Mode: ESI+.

{"title": "F1", "precursor_charge": "1+", "pepmass": 578.3298, "mass_to_charge": [177.1385, 219.1605, 220.1445, 236.1870, 263.1504, 293.2337, 318.2289, 319.2128, 319.2320, 362.2180, 448.3279, 473.3235, 474.3080, 474.3325, 475.3115, 490.3500, 491.3531, 517.3127, 534.3396, 535.3425], "relInt": [6, 26, 4, 2, 5, 2, 19, 6, 2, 3, 4, 39, 12, 3, 4, 66, 14, 2, 100, 22], "ann": ["C11H17N2+", "C12H19N4+", "C12H18N3O+", "", "C13H19N4O2+", "", "", "", "", "", "C24H42N5O3+", "C25H41N6O3+", "C25H40N5O4+", "", "", "C25H44N7O3+ (C2O4 lost)", "", "", "C26H44N7O5+ (CO2 lost)", ""]}
Interpretation: Ion formula probably C27H44N7O7+. This ion alone may not settle the call. It comes off at 126 s.

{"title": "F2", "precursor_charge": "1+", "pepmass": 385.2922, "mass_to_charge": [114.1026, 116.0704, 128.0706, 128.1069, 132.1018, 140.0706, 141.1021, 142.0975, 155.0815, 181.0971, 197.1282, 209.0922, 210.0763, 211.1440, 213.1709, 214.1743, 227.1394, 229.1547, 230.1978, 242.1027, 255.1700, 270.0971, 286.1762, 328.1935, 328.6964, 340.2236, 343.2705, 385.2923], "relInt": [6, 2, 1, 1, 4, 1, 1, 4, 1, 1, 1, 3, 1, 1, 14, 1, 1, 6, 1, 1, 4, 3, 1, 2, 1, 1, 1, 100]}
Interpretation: Small ions: 155.0815 C7H11N2O2+, 142.0975 C6H12N3O+, 141.1021 C7H13N2O+, 140.0706 C7H10NO2+, 132.1018 C6H14NO2+, 128.1069 C7H14NO+, 128.0706 C6H10NO2+, 116.0704 C5H10NO2+, 114.1026 C5H12N3+. Ranked ion formulas (unconfirmed): C18H37N6O3+ (score 0.11, explains 84%). It comes off at 139 s.

{"title": "F3", "precursor_charge": "1+", "pepmass": 445.3130, "mass_to_charge": [100.0756, 141.1133, 142.0974, 212.1756, 237.1710, 269.1859, 367.2703, 368.2736, 409.2921, 410.2952, 427.3026, 428.3058, 445.3127], "relInt": [2, 4, 4, 8, 3, 8, 35, 5, 100, 17, 82, 15, 6], "ann": ["", "C6H13N4+", "C6H12N3O+", "C11H22N3O+", "", "C14H25N2O3+", "C19H35N4O3+ (CH6N2O2 lost)", "", "C20H37N6O3+ (2 H2O lost)", "", "C20H39N6O4+ (H2O lost)", "", "precursor"]}
Interpretation: Ion formula probably C20H41N6O5+. This ion alone may not settle the call. It comes off at 161 s.

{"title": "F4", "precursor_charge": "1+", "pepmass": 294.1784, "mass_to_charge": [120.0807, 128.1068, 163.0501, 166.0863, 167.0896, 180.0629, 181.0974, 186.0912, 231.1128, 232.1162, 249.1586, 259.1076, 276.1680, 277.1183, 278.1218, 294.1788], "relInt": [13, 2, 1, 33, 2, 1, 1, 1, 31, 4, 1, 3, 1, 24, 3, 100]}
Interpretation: Composition C13H25N3NaO3+; not identified further. This ion alone may not settle the call. It comes off at 152 s.

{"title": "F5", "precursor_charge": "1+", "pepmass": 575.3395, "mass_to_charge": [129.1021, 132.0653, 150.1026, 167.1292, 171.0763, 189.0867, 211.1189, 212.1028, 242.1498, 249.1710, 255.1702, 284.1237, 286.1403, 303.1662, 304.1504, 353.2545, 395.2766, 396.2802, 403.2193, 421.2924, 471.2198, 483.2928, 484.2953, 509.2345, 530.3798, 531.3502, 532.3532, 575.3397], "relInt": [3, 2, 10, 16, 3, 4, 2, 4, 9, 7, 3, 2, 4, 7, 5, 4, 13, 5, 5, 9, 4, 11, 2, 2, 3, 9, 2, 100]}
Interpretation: Neutral losses: CO2 to 531.3502, C6H12O6 to 395.2766. Ranked ion formulas (unconfirmed): C25H47N6O9+ (score 0.57, explains 92%). The first would be C25H46N6O9 as [M+H]+. Assuming C25H47N6O9+: peaks explained: 531.3502 C24H47N6O7+, 483.2928 C22H39N6O6+, 403.2193 C17H31N4O7+, 304.1504 C12H22N3O6+, 303.1662 C12H23N4O5+, 286.1403 C12H20N3O5+, 284.1237 C12H18N3O5+, 255.1702 C13H23N2O3+, 249.1710 C13H21N4O+, 242.1498 C11H20N3O3+, 212.1028 C9H14N3O3+, 211.1189 C9H15N4O2+, 189.0867 C7H13N2O4+, 171.0763 C7H11N2O3+, 167.1292 C8H15N4+, 150.1026 C8H12N3+, 132.0653 C5H10NO3+, 129.1021 C6H13N2O+. It comes off at 124 s.

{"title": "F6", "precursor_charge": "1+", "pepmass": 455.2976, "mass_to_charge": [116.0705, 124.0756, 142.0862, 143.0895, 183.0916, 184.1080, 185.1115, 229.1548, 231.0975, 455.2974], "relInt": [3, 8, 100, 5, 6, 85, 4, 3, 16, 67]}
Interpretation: Small ions: 142.0862 C7H12NO2+, 124.0756 C7H10NO+. It comes off at 149 s.

{"title": "F7", "precursor_charge": "1+", "pepmass": 550.2982, "mass_to_charge": [128.1069, 129.1023, 142.0975, 191.1290, 193.0971, 210.1240, 218.0926, 235.1190, 236.1225, 237.0867, 252.1452, 279.1088, 280.1125, 290.1967, 317.1611, 334.1875, 361.1506, 378.1774, 379.1805, 447.2590, 462.3182, 463.3225, 464.2869, 489.2810, 506.3083, 507.3111, 550.2980], "relInt": [2, 1, 2, 2, 11, 1, 6, 28, 2, 3, 2, 15, 1, 3, 7, 10, 3, 8, 1, 3, 5, 1, 1, 2, 55, 8, 100], "ann": ["", "", "", "", "C10H13N2O2+", "", "C11H12N3O2+", "C11H15N4O2+", "", "C11H13N2O4+", "", "C12H15N4O4+", "", "", "C16H21N4O3+", "", "C17H21N4O5+", "C17H24N5O5+", "", "", "C23H40N7O3+ (C2O4 lost)", "", "", "", "C24H40N7O5+ (CO2 lost)", "", "precursor"]}
Interpretation: Ion formula probably C25H40N7O7+. It comes off at 156 s.

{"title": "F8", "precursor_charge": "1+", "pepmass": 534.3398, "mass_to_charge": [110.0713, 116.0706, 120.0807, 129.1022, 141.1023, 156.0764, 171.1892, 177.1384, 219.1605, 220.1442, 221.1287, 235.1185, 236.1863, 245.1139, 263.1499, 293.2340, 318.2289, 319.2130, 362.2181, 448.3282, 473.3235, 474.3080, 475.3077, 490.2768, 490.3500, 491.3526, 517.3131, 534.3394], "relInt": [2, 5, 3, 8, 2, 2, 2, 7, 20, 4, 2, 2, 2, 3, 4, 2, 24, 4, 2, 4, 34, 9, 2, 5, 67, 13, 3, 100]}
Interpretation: Neutral losses: CO2 to 490.3500. Small ions: 129.1022 C6H13N2O+, 116.0706 C5H10NO2+. Ranked ion formulas (unconfirmed): C25H48N3O9+ (score 0.11, explains 86%). It comes off at 121 s.

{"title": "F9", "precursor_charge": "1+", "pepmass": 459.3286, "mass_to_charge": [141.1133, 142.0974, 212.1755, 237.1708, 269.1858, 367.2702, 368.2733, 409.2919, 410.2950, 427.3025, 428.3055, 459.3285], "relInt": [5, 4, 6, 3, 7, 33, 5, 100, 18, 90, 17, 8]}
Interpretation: Neutral losses: CH4O to 427.3025. Small ions: 141.1133 C6H13N4+. Ranked ion formulas (unconfirmed): C21H43N6O5+ (score 0.14, explains 84%). It comes off at 163 s.

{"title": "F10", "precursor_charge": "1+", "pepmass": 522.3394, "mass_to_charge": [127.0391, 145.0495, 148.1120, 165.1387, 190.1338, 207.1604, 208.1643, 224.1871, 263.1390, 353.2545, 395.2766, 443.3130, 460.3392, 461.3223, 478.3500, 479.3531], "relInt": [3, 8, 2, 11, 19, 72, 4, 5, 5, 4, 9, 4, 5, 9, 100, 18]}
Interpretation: Neutral losses: CO2 to 478.3500. Small ions: 165.1387 C10H17N2+. It comes off at 127 s.

{"title": "F11", "precursor_charge": "1+", "pepmass": 288.1918, "mass_to_charge": [103.0391, 112.0757, 112.0869, 115.0865, 128.1071, 132.1019, 140.0707, 146.0965, 168.1019, 170.0961, 174.0867, 182.1174, 186.1124, 192.1019, 196.0972, 197.1286, 198.1316, 216.1019, 223.1075, 225.1230, 227.1391, 228.1228, 228.1427, 229.1264, 243.1134, 243.1340, 271.1103, 272.0920], "relInt": [2, 4, 3, 3, 6, 9, 5, 7, 16, 2, 5, 3, 3, 100, 2, 13, 2, 12, 3, 3, 4, 4, 2, 2, 6, 14, 6, 7], "ann": ["", "C6H10NO+", "", "", "C7H14NO+", "C6H14NO2+", "C7H10NO2+", "C10H12N+", "C9H14NO2+", "", "C6H12N3O3+", "", "", "C11H14NO2+ (C2H12N2O2 lost)", "", "C10H17N2O2+ (C3H9NO2 lost)", "", "", "", "", "", "", "", "", "", "C11H19N2O4+ (C2H7N lost)", "", ""]}
Interpretation: Ion formula probably C13H26N3O4+. A better scan would help confirm this. It comes off at 131 s.
Candidates for C13H25N3O4 [M+H]+, with the chance of each: Val-Gly-Ile, CCC(C)C(NC(=O)CNC(=O)C(N)C(C)C)C(=O)O (0.10); Val-Gly-Leu, CC(C)CC(NC(=O)CNC(=O)C(N)C(C)C)C(=O)O (0.03); none of these (0.87)

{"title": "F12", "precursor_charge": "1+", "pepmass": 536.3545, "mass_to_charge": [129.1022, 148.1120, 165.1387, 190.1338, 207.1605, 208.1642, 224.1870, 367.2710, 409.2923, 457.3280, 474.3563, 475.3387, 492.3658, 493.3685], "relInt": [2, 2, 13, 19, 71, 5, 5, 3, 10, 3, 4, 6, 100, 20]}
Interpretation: Neutral losses: CO2 to 492.3658. Small ions: 165.1387 C10H17N2+. It comes off at 151 s.

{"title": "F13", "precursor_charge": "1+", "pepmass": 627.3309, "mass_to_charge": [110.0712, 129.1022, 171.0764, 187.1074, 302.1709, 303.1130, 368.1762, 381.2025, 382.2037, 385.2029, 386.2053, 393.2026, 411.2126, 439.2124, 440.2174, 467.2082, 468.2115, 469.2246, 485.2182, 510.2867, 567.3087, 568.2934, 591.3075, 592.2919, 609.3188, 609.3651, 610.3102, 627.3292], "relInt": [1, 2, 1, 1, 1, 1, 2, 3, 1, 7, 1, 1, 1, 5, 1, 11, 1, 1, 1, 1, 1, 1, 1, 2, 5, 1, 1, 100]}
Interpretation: Small ions: 171.0764 C7H11N2O3+, 129.1022 C6H13N2O+, 110.0712 C5H8N3+. It comes off at 121 s.

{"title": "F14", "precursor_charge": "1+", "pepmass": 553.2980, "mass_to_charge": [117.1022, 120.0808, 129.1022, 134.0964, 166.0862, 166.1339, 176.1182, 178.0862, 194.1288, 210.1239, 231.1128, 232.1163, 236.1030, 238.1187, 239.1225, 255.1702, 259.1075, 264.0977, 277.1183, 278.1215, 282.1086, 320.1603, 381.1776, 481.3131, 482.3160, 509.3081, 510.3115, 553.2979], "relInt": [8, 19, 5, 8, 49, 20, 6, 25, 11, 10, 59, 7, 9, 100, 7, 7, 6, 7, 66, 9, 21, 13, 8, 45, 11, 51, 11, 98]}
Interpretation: Neutral losses: CO2 to 509.3081. Small ions: 166.1339 C9H16N3+, 134.0964 C9H12N+, 129.1022 C6H13N2O+, 120.0808 C8H10N+, 117.1022 C5H13N2O+. Possible markers: 120.0808 (phenylalanine immonium). Ranked ion formulas (unconfirmed): C25H41N6O8+ (score 0.37, explains 93%). It comes off at 152 s.

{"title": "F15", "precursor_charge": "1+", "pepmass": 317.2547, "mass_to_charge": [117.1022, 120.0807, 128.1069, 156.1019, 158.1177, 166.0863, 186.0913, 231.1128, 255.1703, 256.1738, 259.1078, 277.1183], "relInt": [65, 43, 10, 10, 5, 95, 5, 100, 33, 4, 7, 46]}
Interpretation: Small ions: 158.1177 C8H16NO2+, 156.1019 C8H14NO2+, 128.1069 C7H14NO+, 117.1022 C5H13N2O+. It comes off at 150 s.

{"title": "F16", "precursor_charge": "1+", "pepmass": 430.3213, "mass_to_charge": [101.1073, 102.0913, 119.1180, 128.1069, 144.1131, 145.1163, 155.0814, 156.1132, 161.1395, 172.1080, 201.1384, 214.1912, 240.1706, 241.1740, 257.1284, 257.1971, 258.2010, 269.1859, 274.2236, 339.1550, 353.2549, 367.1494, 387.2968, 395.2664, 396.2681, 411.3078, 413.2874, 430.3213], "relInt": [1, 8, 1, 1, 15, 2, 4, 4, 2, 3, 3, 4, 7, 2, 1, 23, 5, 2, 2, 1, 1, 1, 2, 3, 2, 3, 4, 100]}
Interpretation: Small ions: 172.1080 C7H14N3O2+, 161.1395 C6H17N4O+, 156.1132 C7H14N3O+, 155.0814 C7H11N2O2+, 144.1131 C6H14N3O+, 128.1069 C7H14NO+, 119.1180 C5H15N2O+, 102.0913 C5H12NO+, 101.1073 C5H13N2+. It comes off at 150 s.

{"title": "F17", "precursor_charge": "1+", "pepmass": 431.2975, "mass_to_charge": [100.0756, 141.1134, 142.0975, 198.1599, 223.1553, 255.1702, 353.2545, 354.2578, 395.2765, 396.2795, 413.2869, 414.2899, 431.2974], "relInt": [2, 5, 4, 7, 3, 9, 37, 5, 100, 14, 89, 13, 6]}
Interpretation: Neutral losses: H2O to 413.2869, 2 H2O to 395.2765. It comes off at 125 s.

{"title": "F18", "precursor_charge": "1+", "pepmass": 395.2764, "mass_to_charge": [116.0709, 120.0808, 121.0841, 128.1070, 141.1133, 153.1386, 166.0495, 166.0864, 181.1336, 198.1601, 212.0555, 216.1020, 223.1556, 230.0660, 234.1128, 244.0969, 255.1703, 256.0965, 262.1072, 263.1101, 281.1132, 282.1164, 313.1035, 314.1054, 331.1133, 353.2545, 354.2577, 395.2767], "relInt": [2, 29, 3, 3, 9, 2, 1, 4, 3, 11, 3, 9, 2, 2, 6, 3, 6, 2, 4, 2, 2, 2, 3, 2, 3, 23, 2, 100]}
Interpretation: Small ions: 153.1386 C9H17N2+, 141.1133 C6H13N4+, 128.1070 C7H14NO+, 120.0808 C8H10N+, 116.0709 C5H10NO2+. Possible markers: 120.0808 (phenylalanine immonium). Ranked ion formulas (unconfirmed): C19H35N6O3+ (score 0.12, explains 68%). It comes off at 160 s.

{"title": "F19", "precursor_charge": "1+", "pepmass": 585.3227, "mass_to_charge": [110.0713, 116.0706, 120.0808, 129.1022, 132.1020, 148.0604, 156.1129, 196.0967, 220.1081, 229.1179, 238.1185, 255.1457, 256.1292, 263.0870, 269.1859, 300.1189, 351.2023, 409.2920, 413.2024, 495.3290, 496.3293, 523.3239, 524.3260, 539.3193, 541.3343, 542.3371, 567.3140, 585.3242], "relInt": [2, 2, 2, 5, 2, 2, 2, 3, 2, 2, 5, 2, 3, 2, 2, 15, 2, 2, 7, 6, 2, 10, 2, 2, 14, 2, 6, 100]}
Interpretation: Neutral losses: H2O to 567.3140, CO2 to 541.3343, C6H8O6 to 409.2920. Small ions: 156.1129 C7H14N3O+, 132.1020 C6H14NO2+, 129.1022 C6H13N2O+, 120.0808 C8H10N+, 116.0706 C5H10NO2+, 110.0713 C5H8N3+. It comes off at 156 s.

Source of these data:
Source: Kitasatospora sp. OK780
Instrument: Q Exactive
Preparation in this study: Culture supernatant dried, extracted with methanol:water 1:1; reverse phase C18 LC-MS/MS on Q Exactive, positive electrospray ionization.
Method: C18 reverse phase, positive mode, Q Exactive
Extract: methanol-water (1:1)
Material: culture supernatant
Medium: R2A
Strain: Kitasatospora sp. OK780
Study: Populus trees 153 microbial isolates
Tags: Populus tree, Plant-microbiome
